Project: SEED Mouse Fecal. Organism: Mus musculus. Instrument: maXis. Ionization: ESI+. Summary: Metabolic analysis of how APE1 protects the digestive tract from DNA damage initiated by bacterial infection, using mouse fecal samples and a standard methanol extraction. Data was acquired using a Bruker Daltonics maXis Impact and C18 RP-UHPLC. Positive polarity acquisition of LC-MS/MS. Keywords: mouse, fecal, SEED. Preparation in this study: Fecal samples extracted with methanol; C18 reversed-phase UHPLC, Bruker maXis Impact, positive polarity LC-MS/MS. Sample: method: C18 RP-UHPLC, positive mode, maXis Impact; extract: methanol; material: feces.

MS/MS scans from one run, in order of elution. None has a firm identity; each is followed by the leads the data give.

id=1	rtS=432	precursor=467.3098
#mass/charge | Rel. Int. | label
93.0699 | 5.1 | C7H9+
107.0848 | 5.3 | 
121.1000 | 4.1 | 
123.0403 | 8.8 | C5H8NaO2+
123.0803 | 5.9 | C8H11O+
149.0970 | 8.6 | C10H13O+
153.0523 | 4.6 | C6H10NaO3+
165.0864 | 3.9 | 
181.0822 | 5.9 | C8H14NaO3+
195.0978 | 4.9 | C9H16NaO3+
209.0779 | 6.0 | C9H14NaO4+
223.0935 | 4.7 | C10H16NaO4+
267.1182 | 5.0 | 
279.1561 | 4.3 | 
317.2424 | 23.9 | C19H34NaO2+
318.2497 | 5.1 | 
413.3360 | 4.4 | 
467.3100 | 100.0 | C28H44NaO4+ precursor
//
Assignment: Ion formula probably C28H44NaO4+. Another ion of the same compound would help confirm this. (p = 0.76)

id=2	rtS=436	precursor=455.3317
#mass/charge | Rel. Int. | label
95.0831 | 7.1 | 
97.0645 | 7.3 | C6H9O+
109.0981 | 8.8 | 
115.0381 | 11.9 | 
121.0612 | 8.8 | C6H10NaO+
123.0404 | 18.1 | C5H8NaO2+
137.0561 | 11.7 | C6H10NaO2+
149.0949 | 9.7 | 
151.0733 | 7.7 | C7H12NaO2+
165.0527 | 8.7 | 
181.0831 | 8.6 | C8H14NaO3+
197.0767 | 12.8 | C8H14NaO4+
209.0785 | 9.7 | 
211.0919 | 7.0 | C9H16NaO4+
237.1111 | 11.5 | 
255.1192 | 12.5 | C11H20NaO5+
453.2418 | 7.0 | 
455.3307 | 100.0 | C24H48NaO6+ precursor
//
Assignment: Ion formula probably C24H48NaO6+. A better scan would help confirm this. (p = 0.76)

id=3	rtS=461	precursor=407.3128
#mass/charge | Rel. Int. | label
111.0444 | 8.1 | C6H7O2+
112.9977 | 11.2 | 
123.0432 | 100.0 | C7H7O2+
123.0797 | 6.6 | C8H11O+
124.0476 | 15.9 | 
137.0585 | 8.4 | C8H9O2+
149.0945 | 6.0 | C10H13O+
169.0238 | 10.3 | 
177.0877 | 6.7 | 
181.0814 | 6.8 | 
193.0804 | 7.0 | 
209.0792 | 6.0 | C11H13O4+
223.0891 | 8.2 | 
237.1068 | 7.1 | 
251.1197 | 5.9 | 
295.1489 | 5.6 | 
361.3092 | 6.3 | C24H41O2+ loss of CH2O2
389.3006 | 22.3 | C25H41O3+ loss of H2O
//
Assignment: Ion formula C25H43O4+; adduct and structure open. A better scan would help confirm this. (p = 0.91)

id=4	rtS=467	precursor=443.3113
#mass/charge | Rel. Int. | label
95.0857 | 5.3 | C7H11+
109.0995 | 3.3 | 
121.1006 | 4.0 | 
123.0400 | 3.5 | 
123.0798 | 8.1 | C8H11O+
123.1161 | 3.2 | 
149.0952 | 23.8 | C10H13O+
151.0742 | 100.0 | C9H11O2+
152.0784 | 10.9 | 
163.1101 | 4.3 | C11H15O+
165.0884 | 4.0 | 
177.0896 | 12.9 | C11H13O2+
179.1064 | 3.0 | 
181.0832 | 3.1 | 
191.1054 | 32.6 | C12H15O2+
192.1086 | 5.7 | 
205.1210 | 26.3 | C13H17O2+
206.1249 | 4.2 | 
//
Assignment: Tentatively CC(=CCCC1(C)CCc2c(C)c(O)cc(C)c2O1)CCC=C(C)CCCC(C)C(=O)O or a related isomer (C28H42O4, [M+H]+). Class: Prenol lipids. (p = 0.52).
Ranked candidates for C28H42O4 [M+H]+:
- CC(=CCCC1(C)CCc2c(C)c(O)cc(C)c2O1)CCC=C(C)CCCC(C)C(=O)O 0.08
- COc1cc(C)c2c(c1)CCC(C)(CCC=C(C)CCC=C(C)CCCC(C)C(=O)O)O2 0.08
- CC(=CCCC1(C)CCc2cc(O)c(C)c(C)c2O1)CCC=C(C)CCCC(C)C(=O)O (in silico) 0.07
- COC(=O)C(C)CCCC(C)=CCCC(C)=CCCC1(C)CCc2cc(O)cc(C)c2O1 0.04
- something else 0.73

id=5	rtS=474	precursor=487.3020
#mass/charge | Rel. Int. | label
107.0852 | 7.4 | C8H11+
109.1009 | 7.0 | C8H13+
121.1003 | 8.5 | C9H13+
123.0410 | 13.2 | 
123.0801 | 6.6 | C8H11O+
123.1159 | 7.2 | C9H15+
135.1169 | 9.0 | C10H15+
181.0847 | 12.5 | C10H13O3+
193.0820 | 6.2 | 
195.0988 | 6.8 | 
197.0792 | 100.0 | C10H13O4+
198.0832 | 16.8 | 
205.0849 | 8.6 | C12H13O3+
209.0761 | 12.2 | 
223.0919 | 6.7 | 
231.0982 | 10.7 | 
237.1091 | 14.4 | 
251.1199 | 6.5 | 
//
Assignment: Ion formula probably C29H43O6+. (p = 0.75)

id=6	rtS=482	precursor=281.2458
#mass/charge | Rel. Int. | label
81.0698 | 70.3 | C6H9+
83.0852 | 52.0 | C6H11+
91.0538 | 48.0 | C7H7+
93.0696 | 45.6 | C7H9+
95.0853 | 100.0 | C7H11+
97.0646 | 23.8 | C6H9O+
97.1003 | 45.3 | C7H13+
105.0692 | 45.3 | C8H9+
107.0854 | 46.0 | C8H11+
109.1006 | 75.3 | C8H13+
119.0842 | 54.9 | C9H11+
121.1007 | 41.5 | C9H13+
123.1166 | 30.4 | C9H15+
133.1006 | 80.4 | C10H13+
135.1158 | 31.6 | C10H15+
147.1164 | 67.7 | C11H15+
161.1307 | 36.6 | 
245.2243 | 25.1 | C18H29+ loss of 2 H2O
//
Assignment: Ion formula probably C18H33O2+. A better scan would help confirm this. (p = 0.89)

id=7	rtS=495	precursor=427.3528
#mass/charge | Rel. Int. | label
95.0850 | 15.5 | C7H11+
107.0836 | 14.1 | 
109.1001 | 15.0 | C8H13+
123.0406 | 18.0 | 
137.0566 | 16.4 | 
137.0949 | 16.5 | C9H13O+
149.0966 | 19.0 | C10H13O+
163.1083 | 15.4 | 
165.0897 | 100.0 | C10H13O2+
177.0925 | 24.3 | C11H13O2+
181.0822 | 25.2 | 
191.1073 | 28.0 | C12H15O2+
197.0775 | 14.2 | 
205.1235 | 19.2 | C13H17O2+
209.0746 | 15.7 | 
223.0919 | 15.9 | 
237.1061 | 26.7 | 
295.1476 | 15.2 | 
//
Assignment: Likely formula C29H46O2 ([M+H]+, ion C29H47O2+). A better scan would help confirm this. (p = 0.72).
Ranked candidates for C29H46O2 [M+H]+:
- CC(C)=CCCC(C)=CCCC(C)CCCC1(C)CCc2c(C)c(O)c(C)c(C)c2O1 0.10
- Cc1c(C)c2c(c(C)c1O)CCC(C)(CCCC(C)CC=CC(C)C=CCC(C)C)O2 0.03
- something else 0.87

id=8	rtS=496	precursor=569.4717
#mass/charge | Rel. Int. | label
97.1002 | 44.4 | C7H13+
109.1003 | 35.8 | C8H13+
121.1005 | 46.8 | C9H13+
123.0411 | 31.4 | 
133.1001 | 29.9 | C10H13+
135.1164 | 56.4 | C10H15+
149.1322 | 39.1 | C11H17+
153.1263 | 34.1 | C10H17O+
161.1307 | 36.3 | C12H17+
163.1466 | 33.4 | C12H19+
165.1257 | 35.2 | C11H17O+
179.1412 | 31.6 | C12H19O+
217.1936 | 78.2 | C16H25+
235.2027 | 94.9 | 
245.2248 | 36.2 | C18H29+
253.2139 | 100.0 | C16H29O2+
263.2347 | 65.1 | C18H31O+
281.2437 | 47.0 | 
//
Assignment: Ion formula probably C34H65O6+. Another ion of the same compound would help confirm this. (p = 0.65)

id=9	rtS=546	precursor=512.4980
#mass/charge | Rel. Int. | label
121.0605 | 6.7 | 
123.0397 | 24.7 | 
137.0563 | 12.7 | 
177.0863 | 7.3 | 
181.0853 | 7.4 | 
193.0810 | 12.3 | 
195.0988 | 10.3 | 
197.0781 | 7.7 | 
209.0747 | 7.2 | 
228.2284 | 9.0 | 
235.1303 | 7.5 | 
237.1063 | 7.3 | 
256.2621 | 100.0 | C16H34NO+
257.2655 | 14.9 | 
267.1159 | 13.3 | 
283.2603 | 78.2 | C18H35O2+
284.2634 | 20.7 | 
512.4976 | 84.8 | 
//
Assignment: Ion formula probably C32H66NO3+. (p = 0.65)

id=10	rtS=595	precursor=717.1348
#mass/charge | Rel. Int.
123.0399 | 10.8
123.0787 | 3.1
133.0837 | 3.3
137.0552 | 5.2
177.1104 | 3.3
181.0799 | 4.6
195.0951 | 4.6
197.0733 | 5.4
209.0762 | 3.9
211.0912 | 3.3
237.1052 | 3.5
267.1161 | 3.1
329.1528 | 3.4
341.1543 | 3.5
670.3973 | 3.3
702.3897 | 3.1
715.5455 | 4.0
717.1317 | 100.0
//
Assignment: No annotation.

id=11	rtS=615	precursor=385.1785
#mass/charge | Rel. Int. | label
95.0452 | 17.2 | C4H8NaO+
121.0608 | 33.1 | C6H10NaO+
123.0404 | 71.7 | C5H8NaO2+
137.0564 | 23.8 | C6H10NaO2+
138.0653 | 15.5 | 
163.0702 | 13.2 | 
164.0790 | 12.3 | 
179.0650 | 21.9 | 
179.1021 | 19.8 | 
181.0820 | 43.7 | C8H14NaO3+
183.0610 | 39.9 | C7H12NaO4+
195.0975 | 14.4 | C9H16NaO3+
197.0752 | 21.0 | 
209.0748 | 16.3 | 
237.1052 | 22.4 | 
251.1221 | 11.5 | 
255.1178 | 100.0 | C11H20NaO5+
383.1949 | 12.9 | 
//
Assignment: Ion formula probably C17H30NaO8+. (p = 0.60)

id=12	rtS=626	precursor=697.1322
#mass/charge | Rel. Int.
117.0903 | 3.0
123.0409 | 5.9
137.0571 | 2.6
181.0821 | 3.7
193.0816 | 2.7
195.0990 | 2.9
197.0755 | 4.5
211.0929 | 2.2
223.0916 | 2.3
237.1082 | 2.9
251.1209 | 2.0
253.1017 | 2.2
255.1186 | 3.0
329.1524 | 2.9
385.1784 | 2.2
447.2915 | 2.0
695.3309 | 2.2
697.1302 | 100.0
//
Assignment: Formula candidates: C20H35N4O19P2+ (91% of fragment height).

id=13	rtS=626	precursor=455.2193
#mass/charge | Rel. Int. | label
123.0407 | 100.0 | C5H8NaO2+
137.0569 | 33.5 | C6H10NaO2+
179.0660 | 29.6 | C8H12NaO3+
179.1020 | 25.3 | 
181.0813 | 41.9 | 
183.0615 | 29.3 | C7H12NaO4+
193.0815 | 48.3 | C9H14NaO3+
195.0995 | 35.5 | 
197.0766 | 33.9 | C8H14NaO4+
209.0770 | 76.2 | C9H14NaO4+
223.0928 | 39.0 | C10H16NaO4+
237.1097 | 33.1 | 
251.1209 | 29.8 | 
253.1035 | 23.4 | C11H18NaO5+
255.1162 | 25.8 | 
267.1167 | 31.6 | 
453.2066 | 25.1 | 
453.2408 | 24.7 | 
//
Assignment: Likely formula C21H36O9 ([M+Na]+, ion C21H36NaO9+). A better scan would help confirm this. (p = 0.70)

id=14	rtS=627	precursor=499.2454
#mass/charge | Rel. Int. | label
121.0618 | 29.3 | C6H10NaO+
123.0405 | 100.0 | C5H8NaO2+
137.0564 | 42.8 | C6H10NaO2+
181.0817 | 82.4 | C8H14NaO3+
193.0810 | 38.3 | 
195.0970 | 34.9 | C9H16NaO3+
197.0757 | 33.6 | 
209.0742 | 35.1 | 
221.1116 | 27.0 | 
223.0937 | 31.8 | C10H16NaO4+
235.1278 | 28.7 | C12H20NaO3+
237.1079 | 56.5 | C11H18NaO4+
255.1161 | 42.6 | 
269.1347 | 28.1 | 
295.1492 | 33.4 | C14H24NaO5+
309.1647 | 32.5 | C15H26NaO5+
367.1690 | 30.6 | C17H28NaO7+
499.2447 | 30.6 | 
//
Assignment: Ion formula probably C23H40NaO10+. A better scan would help confirm this. (p = 0.70)

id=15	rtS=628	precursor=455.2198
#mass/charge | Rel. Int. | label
121.0614 | 36.6 | C6H10NaO+
123.0404 | 100.0 | C5H8NaO2+
137.0557 | 33.2 | C6H10NaO2+
179.0669 | 25.1 | C8H12NaO3+
179.1033 | 26.7 | C9H16NaO2+
181.0799 | 32.8 | 
193.0817 | 42.8 | C9H14NaO3+
195.0973 | 26.9 | C9H16NaO3+
197.0758 | 47.0 | 
209.0760 | 77.2 | 
223.0910 | 52.4 | 
237.1063 | 48.5 | 
251.1232 | 38.0 | C12H20NaO4+
255.1172 | 34.1 | 
265.1002 | 21.2 | 
267.1160 | 32.0 | 
307.1512 | 25.1 | C15H24NaO5+
455.2209 | 37.6 | C21H36NaO9+ precursor
//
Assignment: Ion formula probably C21H36NaO9+. A better scan would help confirm this. (p = 0.69)
